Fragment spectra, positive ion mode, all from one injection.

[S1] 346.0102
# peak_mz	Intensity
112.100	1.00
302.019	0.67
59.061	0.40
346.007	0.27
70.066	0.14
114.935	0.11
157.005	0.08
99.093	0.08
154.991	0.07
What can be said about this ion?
Likely iron adduct ion: FeC10H14N2O8+. RT = 2.2 min

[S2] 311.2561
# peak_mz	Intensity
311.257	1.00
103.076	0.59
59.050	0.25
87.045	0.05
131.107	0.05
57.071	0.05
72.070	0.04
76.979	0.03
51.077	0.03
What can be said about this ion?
Fragments with one fitting formula: 131.107 C7H15O2+, 103.076 C5H11O2+, 87.045 C4H7O2+. RT = 2.2 min

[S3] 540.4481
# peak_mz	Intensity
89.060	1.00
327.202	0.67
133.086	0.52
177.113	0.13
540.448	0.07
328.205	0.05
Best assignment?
[M+NH4]+ of C28H58O8; a weak lead is CCCCCCCCCCCCCCOCCOCCOCCOCCOCCOCCOCCO or something close to it. Likely class: Organooxygen compounds. RT = 2.2 min.
Peak formulas, by exact mass: 327.202 = C14H31O8+; 540.448 = precursor
Possible structures for C28H58O8 [M+NH4]+ (probability): 0.61 CCCCCCCCCCCCCCOCCOCCOCCOCCOCCOCCOCCO; 0.39 something else

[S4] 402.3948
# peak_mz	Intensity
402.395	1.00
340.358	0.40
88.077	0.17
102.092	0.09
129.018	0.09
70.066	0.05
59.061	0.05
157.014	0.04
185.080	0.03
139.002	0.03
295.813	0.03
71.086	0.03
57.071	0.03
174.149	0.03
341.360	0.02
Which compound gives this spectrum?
[M+H]+ of C24H51NO3; a weak lead is 2-[2-(2-hydroxyethoxy)ethyl-octadecylamino]ethanol, CCCCCCCCCCCCCCCCCCN(CCO)CCOCCO or something close to it. Likely class: Organonitrogen compounds. RT = 2.2 min.
Peak formulas, by exact mass: 57.071 = C4H9+; 70.066 = C4H8N+; 71.086 = C5H11+; 88.077 = C4H10NO+; 102.092 = C5H12NO+; 340.358 = C22H46NO+ (loss of C2H6O2); 402.395 = precursor
Possible structures for C24H51NO3 [M+H]+ (probability): 0.61 2-[2-(2-hydroxyethoxy)ethyl-octadecylamino]ethanol, CCCCCCCCCCCCCCCCCCN(CCO)CCOCCO; 0.39 something else

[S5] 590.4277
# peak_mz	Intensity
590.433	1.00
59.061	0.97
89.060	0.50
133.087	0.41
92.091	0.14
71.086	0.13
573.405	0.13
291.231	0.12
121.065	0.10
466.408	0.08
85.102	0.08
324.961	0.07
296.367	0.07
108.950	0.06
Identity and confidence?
Tentative composition C31H60NO9+. The call may need more than this one scan. RT = 2.2 min.
Peak formulas, by exact mass: 71.086 = C5H11+; 85.102 = C6H13+; 121.065 = C8H9O+; 573.405 = C31H57O9+ (loss of NH3); 590.433 = precursor
Possible structures for C31H56O9 [M+NH4]+ (probability): 0.30 CCCCCCCCCc1ccc(OCCOCCOCCOCCOCCOCCOCCOCCO)cc1; 0.04 CCCCCCCCCc1ccccc1OCCOCCOCCOCCOCCOCCOCCOCCO; 0.04 CCCCCCC(C)(C)c1ccc(OCCOCCOCCOCCOCCOCCOCCOCCO)cc1; 0.03 CCC(C)CCC(CC)c1ccc(OCCOCCOCCOCCOCCOCCOCCOCCO)cc1; 0.59 something else

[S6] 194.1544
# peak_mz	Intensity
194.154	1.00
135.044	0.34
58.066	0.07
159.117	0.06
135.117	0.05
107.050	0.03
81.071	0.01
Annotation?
Ion C12H20NO+, likely [M+H]+ of C12H19NO; structure open. RT = 2.2 min

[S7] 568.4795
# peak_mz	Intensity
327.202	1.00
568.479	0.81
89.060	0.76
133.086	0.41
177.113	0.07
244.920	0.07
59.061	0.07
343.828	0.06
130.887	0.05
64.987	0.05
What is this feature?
Ion C30H66NO8+, likely [M+NH4]+ of C30H62O8; structure open. RT = 2.2 min.
Peak formulas, by exact mass: 64.987 = HO4+; 327.202 = C14H31O8+; 568.479 = precursor
Possible structures for C30H62O8 [M+NH4]+ (probability): 0.43 CCCCCCCCCCCCCCCCOCCOCCOCCOCCOCCOCCOCCO; 0.04 CCCCCCCCC(CCCCCC)COCCOCCOCCOCCOCCOCCOCCO; 0.53 something else

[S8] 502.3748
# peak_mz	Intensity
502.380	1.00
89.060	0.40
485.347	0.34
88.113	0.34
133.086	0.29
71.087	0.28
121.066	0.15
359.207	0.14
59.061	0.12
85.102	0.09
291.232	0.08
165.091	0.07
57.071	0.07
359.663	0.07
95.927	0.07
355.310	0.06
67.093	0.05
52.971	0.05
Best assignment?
Fragments with one fitting formula: 133.086 C6H13O3+, 121.066 C8H9O+, 89.060 C4H9O2+, 88.113 C5H14N+, 85.102 C6H13+. RT = 2.3 min

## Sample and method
Sample origin: Homo sapiens
Preparation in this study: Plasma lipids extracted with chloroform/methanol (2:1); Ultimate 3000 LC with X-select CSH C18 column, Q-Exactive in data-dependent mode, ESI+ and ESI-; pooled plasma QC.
Material: plasma
Method: positive mode (ESI+)
Extract: chloroform/methanol (2:1)
Data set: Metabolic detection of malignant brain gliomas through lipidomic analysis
